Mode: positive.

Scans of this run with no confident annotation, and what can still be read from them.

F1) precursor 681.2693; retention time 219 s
131.0495=3%,137.0594=35% (C8H9O2+),138.0638=4%
151.0390=100% (C8H7O3+),152.0426=9%,153.0541=7% (C8H9O3+)
163.0746=5% (C10H11O2+),175.0758=3%,187.0765=3%
191.0723=5%,193.0850=3%,201.0901=5%
259.0968=16% (C15H15O4+),293.0818=3%,297.1128=14% (C18H17O4+)
298.1154=5%,309.1118=5% (C19H17O4+),323.1261=5%
325.1086=4%,335.1270=3%,339.1238=3%
539.2068=3%
Annotation?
Tentatively Ramonanin B, (rel)-, C=C1C(c2ccc(O)c(OC)c2)OC(c2ccc(O)c(OC)c2)C12CCC1=C(C2)C(c2ccc(O)c(OC)c2)OC1c1ccc(O)c(OC)c1 (C40H40O10, [M+H]+).
Structure candidates for C40H40O10 [M+H]+, most likely first: Ramonanin B, (rel)-, C=C1C(c2ccc(O)c(OC)c2)OC(c2ccc(O)c(OC)c2)C12CCC1=C(C2)C(c2ccc(O)c(OC)c2)OC1c1ccc(O)c(OC)c1: 68%; something else: 32%

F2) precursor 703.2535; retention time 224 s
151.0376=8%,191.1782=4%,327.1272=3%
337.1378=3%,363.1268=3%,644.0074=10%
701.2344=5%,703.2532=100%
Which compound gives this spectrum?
Ion formula probably C40H40NaO10+. This scan alone may not settle the call.

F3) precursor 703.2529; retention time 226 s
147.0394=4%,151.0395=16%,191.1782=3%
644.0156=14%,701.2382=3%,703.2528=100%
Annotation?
Ion formula probably C40H40NaO10+. This scan alone may not settle the call.

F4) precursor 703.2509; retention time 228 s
137.0599=10% (C8H9O2+),151.0394=17% (C8H7O3+),151.0746=2% (C9H11O2+)
153.0531=3% (C6H10NaO3+),163.0736=2% (C8H12NaO2+),191.0685=2% (C9H12NaO3+)
203.0747=2%,203.1079=2%,259.0971=2% (C15H15O4+)
297.1122=3% (C18H17O4+),298.1122=2%,307.0976=2% (C19H15O4+)
309.1168=3% (C10H22NaO9+),323.1361=2%,375.1219=2%
393.1700=2% (C24H25O5+),427.0881=2%,529.2213=2%
598.1515=2%,644.0085=5%,645.0073=2%
703.2504=100% (precursor)
Annotation?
Tentatively Ramonanin B, (rel)-, C=C1C(c2ccc(O)c(OC)c2)OC(c2ccc(O)c(OC)c2)C12CCC1=C(C2)C(c2ccc(O)c(OC)c2)OC1c1ccc(O)c(OC)c1 (C40H40O10, [M+Na]+).
Structure candidates for C40H40O10 [M+Na]+, most likely first: Ramonanin B, (rel)-, C=C1C(c2ccc(O)c(OC)c2)OC(c2ccc(O)c(OC)c2)C12CCC1=C(C2)C(c2ccc(O)c(OC)c2)OC1c1ccc(O)c(OC)c1: 53%; something else: 47%

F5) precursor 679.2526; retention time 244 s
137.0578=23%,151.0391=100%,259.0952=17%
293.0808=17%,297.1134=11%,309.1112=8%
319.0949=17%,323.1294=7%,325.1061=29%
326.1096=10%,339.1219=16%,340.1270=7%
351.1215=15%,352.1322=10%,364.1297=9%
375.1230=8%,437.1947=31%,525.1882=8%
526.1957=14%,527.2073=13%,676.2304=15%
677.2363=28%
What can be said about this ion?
Ranked ion formulas (unconfirmed): C38H40NaO10+, score 0.20. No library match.

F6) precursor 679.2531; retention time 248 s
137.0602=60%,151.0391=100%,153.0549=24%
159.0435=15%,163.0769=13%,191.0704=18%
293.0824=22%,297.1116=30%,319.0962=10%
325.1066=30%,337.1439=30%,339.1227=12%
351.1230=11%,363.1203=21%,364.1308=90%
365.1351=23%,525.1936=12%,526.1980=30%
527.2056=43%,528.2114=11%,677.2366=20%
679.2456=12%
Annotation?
By mass alone: 153.0549 C8H9O3+, 137.0602 C8H9O2+. Ranked ion formulas (unconfirmed): C39H34F3N4O4+, score 0.13. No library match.

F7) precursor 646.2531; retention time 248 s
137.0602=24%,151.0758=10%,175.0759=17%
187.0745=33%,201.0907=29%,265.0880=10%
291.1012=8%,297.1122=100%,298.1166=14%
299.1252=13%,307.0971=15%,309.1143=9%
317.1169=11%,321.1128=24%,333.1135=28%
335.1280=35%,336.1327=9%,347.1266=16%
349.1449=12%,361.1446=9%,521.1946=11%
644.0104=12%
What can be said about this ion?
By mass alone: 151.0758 C9H11O2+, 137.0602 C8H9O2+. Ranked ion formulas (unconfirmed): C36H37N3NaO7+, score 0.08. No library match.

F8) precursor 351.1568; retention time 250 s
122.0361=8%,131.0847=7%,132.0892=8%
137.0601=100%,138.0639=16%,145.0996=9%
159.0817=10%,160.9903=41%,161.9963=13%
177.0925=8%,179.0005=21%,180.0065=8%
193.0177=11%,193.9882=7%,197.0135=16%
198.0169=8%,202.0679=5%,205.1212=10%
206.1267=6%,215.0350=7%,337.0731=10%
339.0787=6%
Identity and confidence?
Likely formula C20H24O4 ([M+Na]+, ion C20H24NaO4+).

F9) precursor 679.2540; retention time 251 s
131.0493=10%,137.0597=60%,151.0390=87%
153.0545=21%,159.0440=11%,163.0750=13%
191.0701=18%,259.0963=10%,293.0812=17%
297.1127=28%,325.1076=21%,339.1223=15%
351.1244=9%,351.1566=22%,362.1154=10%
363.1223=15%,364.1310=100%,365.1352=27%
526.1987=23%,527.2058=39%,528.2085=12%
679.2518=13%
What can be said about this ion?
By mass alone: 153.0545 C8H9O3+. Ranked ion formulas (unconfirmed): C26H44N2NaO17+, score 0.10. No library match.

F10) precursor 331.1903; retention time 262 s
105.0695=4%,122.0371=8%,123.0452=3%
133.0651=13% (C9H9O+),134.0673=2%,137.0599=100% (C8H9O2+ (*Cc1ccc(O)c(OC)c1))
138.0636=10%,147.0791=3%,147.1165=4%
151.0763=3%,165.0907=2%,175.1114=12% (C12H15O+)
What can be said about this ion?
Likely dihydroguaiaretic acid, COc1cc(CC(C)C(C)Cc2ccc(O)c(OC)c2)ccc1O (C20H26O4, [M+H]+). Class: Dibenzylbutane lignans.
Structure candidates for C20H26O4 [M+H]+, most likely first: dihydroguaiaretic acid, COc1cc(CC(C)C(C)Cc2ccc(O)c(OC)c2)ccc1O: 73%; something else: 27%

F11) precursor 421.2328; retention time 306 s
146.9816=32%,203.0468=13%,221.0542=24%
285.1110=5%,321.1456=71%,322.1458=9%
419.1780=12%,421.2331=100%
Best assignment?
Likely formula C18H39O7P ([M+Na]+, ion C18H39NaO7P+).

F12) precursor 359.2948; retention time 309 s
81.0699=23% (C6H9+),93.0707=27% (C7H9+),95.0852=48% (C7H11+)
107.0850=47% (C8H11+),109.1003=28%,121.1011=39% (C9H13+)
123.1178=23% (C9H15+),133.1011=27% (C10H13+),135.1172=100% (C10H15+)
147.1184=26%,149.1334=66% (C11H17+),159.1174=16% (C12H15+)
161.1322=19% (C12H17+),163.1468=31%,175.1480=22% (C13H19+)
177.1297=17%,177.1646=16% (C13H21+),189.1617=20%
195.1371=28%,249.1853=17% (C16H25O2+),263.2014=23% (C17H27O2+)
359.2955=34% (precursor)
Annotation?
Tentatively Lithocholic acid, CC(CCC(=O)O)C1CCC2C3CCC4CC(O)CCC4(C)C3CCC12C (C24H40O3, [M+H-H2O]+). Class: Steroids and steroid derivatives.
Structure candidates for C24H40O3 [M+H-H2O]+, most likely first: Lithocholic acid, CC(CCC(=O)O)C1CCC2C3CCC4CC(O)CCC4(C)C3CCC12C: 60%; CC(CCC(=O)O)C1CCC2C3CCC4CCCC(O)C4(C)C3CCC12C: 4%; 7alpha-Hydroxy-5beta-cholan-24-oic Acid, CC(CCC(=O)O)C1CCC2C3C(O)CC4CCCCC4(C)C3CCC12C: 3%; something else: 33%

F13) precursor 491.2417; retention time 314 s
122.0361=10%,137.0603=100% (C8H9O2+),138.0648=10%
155.0126=7%,159.0786=7%,163.0779=6%
165.0905=7% (C10H13O2+),173.0973=7%,175.0780=13%
176.0777=5%,189.0910=23% (C12H13O2+),299.1313=13%
Best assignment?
Ion formula probably C30H35O6+.

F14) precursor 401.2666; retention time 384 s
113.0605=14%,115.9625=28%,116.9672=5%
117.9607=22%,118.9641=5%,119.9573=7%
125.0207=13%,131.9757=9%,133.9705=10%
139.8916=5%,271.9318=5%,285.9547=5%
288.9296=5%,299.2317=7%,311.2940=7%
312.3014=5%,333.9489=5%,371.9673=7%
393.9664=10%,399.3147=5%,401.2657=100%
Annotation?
Ion formula probably C23H38NaO4+. This scan alone may not settle the call.

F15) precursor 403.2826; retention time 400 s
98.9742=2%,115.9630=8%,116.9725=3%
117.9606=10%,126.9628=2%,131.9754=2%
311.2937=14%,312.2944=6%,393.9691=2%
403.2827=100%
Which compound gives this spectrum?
Composition C23H40NaO4+; not identified further. This scan alone may not settle the call.

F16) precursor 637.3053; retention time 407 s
147.1175=6% (C11H15+),239.0470=3%,295.1126=3%
337.0237=28% (C11H15O8P2+),338.0297=5%,393.0864=35% (C15H23O8P2+)
394.0927=5%,469.1209=7%,470.1294=2%
525.1810=41% (C25H35O8P2+),526.1833=13%,527.1853=2%
581.2435=100% (C29H43O8P2+),582.2470=34%,583.2485=8%
637.3058=40% (precursor)
What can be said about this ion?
Ion formula probably C33H51O8P2+.
Structure candidates for C33H50O8P2 [M+H]+, most likely first: CC(C)(C)c1ccc(OP2(=O)OCC3(CO2)COP(=O)(Oc2ccc(C(C)(C)C)cc2C(C)(C)C)OC3)c(C(C)(C)C)c1: 47%; something else: 53%

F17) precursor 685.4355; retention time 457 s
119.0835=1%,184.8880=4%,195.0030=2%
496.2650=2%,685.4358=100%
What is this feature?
Composition C42H63NaO4P+; not identified further. This ion alone may not settle the call.

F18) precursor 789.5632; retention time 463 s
124.0861=6%,148.0066=3%,184.0754=3%
415.2844=10% (C26H39O4+),416.2785=3%,464.2863=4%
486.2623=9% (C28H38O7+•),789.5650=100% (precursor)
What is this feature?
[M+Na]+ of C48H78O7; probably CC(CCC(=O)O)C1CCC2C3C(O)CC4CC(OC(=O)CCC(C)C5CCC6C7CCC8CC(O)CCC8(C)C7CC(O)C56C)CCC4(C)C3CCC12C or a near isomer. This scan alone may not settle the call.
Structure candidates for C48H78O7 [M+Na]+, most likely first: CC(CCC(=O)O)C1CCC2C3C(O)CC4CC(OC(=O)CCC(C)C5CCC6C7CCC8CC(O)CCC8(C)C7CC(O)C56C)CCC4(C)C3CCC12C: 11%; CC(CCC(=O)OC1CCC2(C)C(CCC3C2CC(O)C2(C)C(C(C)CCC(=O)O)CCC32)C1)C1CCC2C3CCC4CC(O)CCC4(C)C3CC(O)C12C: 6%; CC(CCC(=O)OC1CCC2(C)C(C1)CC(O)C1C2CCC2(C)C(C(C)CCC(=O)O)CCC12)C1CCC2C3C(O)CC4CC(O)CCC4(C)C3CCC12C: 5%; something else: 78%

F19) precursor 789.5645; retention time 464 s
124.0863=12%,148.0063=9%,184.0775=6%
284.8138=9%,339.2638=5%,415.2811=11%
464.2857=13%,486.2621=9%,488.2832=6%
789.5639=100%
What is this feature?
Ion formula probably C48H78NaO7+. This scan alone may not settle the call.

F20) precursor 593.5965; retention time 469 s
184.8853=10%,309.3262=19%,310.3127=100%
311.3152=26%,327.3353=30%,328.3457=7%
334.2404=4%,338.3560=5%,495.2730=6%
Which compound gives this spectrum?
Ion formula probably C38H77N2O2+. This scan alone may not settle the call.

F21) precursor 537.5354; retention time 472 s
281.2963=17% (C18H37N2+),282.2794=100% (C18H36NO+),283.2835=19%
284.2886=3%,299.3061=21% (C18H39N2O+),300.3090=6%
537.5330=3% (precursor)
What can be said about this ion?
Tentatively N-[2-(hexadecanoylamino)ethyl]hexadecanamide, CCCCCCCCCCCCCCCC(=O)NCCNC(=O)CCCCCCCCCCCCCCC or a related isomer (C34H68N2O2, [M+H]+). Class: Fatty Acyls.
Structure candidates for C34H68N2O2 [M+H]+, most likely first: N-[2-(hexadecanoylamino)ethyl]hexadecanamide, CCCCCCCCCCCCCCCC(=O)NCCNC(=O)CCCCCCCCCCCCCCC: 68%; something else: 32%

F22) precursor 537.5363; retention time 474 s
281.2962=15% (C18H37N2+),282.2794=100% (C18H36NO+),283.2836=21%
284.2867=3%,299.3071=21%,300.3101=5%
495.3002=5%,537.5327=4% (precursor)
Annotation?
Tentatively N-[2-(hexadecanoylamino)ethyl]hexadecanamide, CCCCCCCCCCCCCCCC(=O)NCCNC(=O)CCCCCCCCCCCCCCC or a related isomer (C34H68N2O2, [M+H]+). Class: Fatty Acyls.
Structure candidates for C34H68N2O2 [M+H]+, most likely first: N-[2-(hexadecanoylamino)ethyl]hexadecanamide, CCCCCCCCCCCCCCCC(=O)NCCNC(=O)CCCCCCCCCCCCCCC: 68%; something else: 32%
